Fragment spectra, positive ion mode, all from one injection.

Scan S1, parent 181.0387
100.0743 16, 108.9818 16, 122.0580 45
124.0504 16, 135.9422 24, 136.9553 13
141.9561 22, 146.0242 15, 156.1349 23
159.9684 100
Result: Reads as inorganic or metal-containing ion. A better scan would help confirm this. It comes off at 77 s.

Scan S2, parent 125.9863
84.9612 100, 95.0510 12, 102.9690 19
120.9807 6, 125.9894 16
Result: Probably not a sample metabolite as such: calcium adduct ion, CaC3H4NO2+. It comes off at 79 s.

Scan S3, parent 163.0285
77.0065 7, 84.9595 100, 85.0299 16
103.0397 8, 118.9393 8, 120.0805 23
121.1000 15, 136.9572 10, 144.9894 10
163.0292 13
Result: Formula: undetermined. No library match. It comes off at 82 s.

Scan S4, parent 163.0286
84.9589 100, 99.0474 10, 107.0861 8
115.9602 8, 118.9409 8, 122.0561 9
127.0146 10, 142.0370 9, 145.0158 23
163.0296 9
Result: Reads as inorganic or metal-containing ion. It comes off at 83 s.

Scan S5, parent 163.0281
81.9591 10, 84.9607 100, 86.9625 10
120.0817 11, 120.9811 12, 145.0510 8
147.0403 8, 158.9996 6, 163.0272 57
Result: Reads as inorganic or metal-containing ion. A better scan would help confirm this. It comes off at 84 s.

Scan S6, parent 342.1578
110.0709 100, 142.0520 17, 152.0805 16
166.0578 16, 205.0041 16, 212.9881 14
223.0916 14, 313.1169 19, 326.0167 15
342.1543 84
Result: By mass alone: 110.0709 C5H8N3+. Often a marker: 110.0709 (histidine immonium); isomers are possible. Formula: undetermined. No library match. It comes off at 84 s.

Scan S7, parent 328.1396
132.0803 11 = C9H10N+ loss of C6H12O7, 152.0740 36, 162.0915 8 = C10H12NO+ loss of C5H10O6
166.0839 27, 264.1275 13, 292.1227 18
310.1295 100 = C15H20NO6+ loss of H2O, 311.1363 16 = C15H21NO6+•, 326.0242 10
328.1397 20 = precursor
Result: Ion C15H22NO7+, likely [M+H]+ of C15H21NO7; structure open. It comes off at 85 s.

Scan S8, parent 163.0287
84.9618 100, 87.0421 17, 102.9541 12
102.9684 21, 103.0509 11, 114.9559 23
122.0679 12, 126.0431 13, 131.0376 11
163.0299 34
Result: Reads as inorganic or metal-containing ion. A better scan would help confirm this. It comes off at 85 s.

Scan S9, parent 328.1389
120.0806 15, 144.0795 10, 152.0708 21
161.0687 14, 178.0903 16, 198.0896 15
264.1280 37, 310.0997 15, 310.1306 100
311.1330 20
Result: Ion C15H22NO7+, likely [M+H]+ of C15H21NO7; structure open. It comes off at 86 s.

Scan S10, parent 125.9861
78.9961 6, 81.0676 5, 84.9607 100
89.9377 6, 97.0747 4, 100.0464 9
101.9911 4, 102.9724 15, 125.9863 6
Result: Probably not a sample metabolite as such: calcium adduct ion, CaC3H4NO2+. It comes off at 86 s.

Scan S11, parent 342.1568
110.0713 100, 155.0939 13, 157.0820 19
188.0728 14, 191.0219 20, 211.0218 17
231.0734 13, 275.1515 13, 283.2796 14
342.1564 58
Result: Composition C17H20N5O3+; not identified further. A better scan would help confirm this. It comes off at 86 s.

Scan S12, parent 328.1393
103.0365 13, 120.0805 29 = C8H10N+, 152.0701 31 = C8H10NO2+ loss of C7H12O5
161.0700 22, 166.0864 23 = C9H12NO2+ loss of C6H10O5, 264.1251 15
292.1205 53, 293.1250 17, 310.1281 100 = C15H20NO6+ loss of H2O
311.1314 21
Result: Ion C15H22NO7+, likely [M+H]+ of C15H21NO7; structure open. It comes off at 87 s.

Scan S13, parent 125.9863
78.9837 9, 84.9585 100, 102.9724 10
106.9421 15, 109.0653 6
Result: Reads as inorganic or metal-containing ion. It comes off at 87 s.

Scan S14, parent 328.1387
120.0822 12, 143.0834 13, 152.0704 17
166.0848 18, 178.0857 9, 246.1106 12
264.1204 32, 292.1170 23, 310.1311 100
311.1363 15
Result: Ion C15H22NO7+, likely [M+H]+ of C15H21NO7; structure open. It comes off at 88 s.

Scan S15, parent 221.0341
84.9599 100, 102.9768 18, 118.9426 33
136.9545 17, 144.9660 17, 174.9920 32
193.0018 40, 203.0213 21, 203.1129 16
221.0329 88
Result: Precursor loses C2H4 to 193.0018, C2H6O to 174.9920. Formula: undetermined. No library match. It comes off at 89 s.

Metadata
Organism or sample type: Homo sapiens
Acquired on: maXis 4G
Preparation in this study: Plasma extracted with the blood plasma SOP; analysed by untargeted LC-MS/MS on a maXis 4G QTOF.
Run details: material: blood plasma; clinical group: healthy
Title: Nobel twin study blood plasma
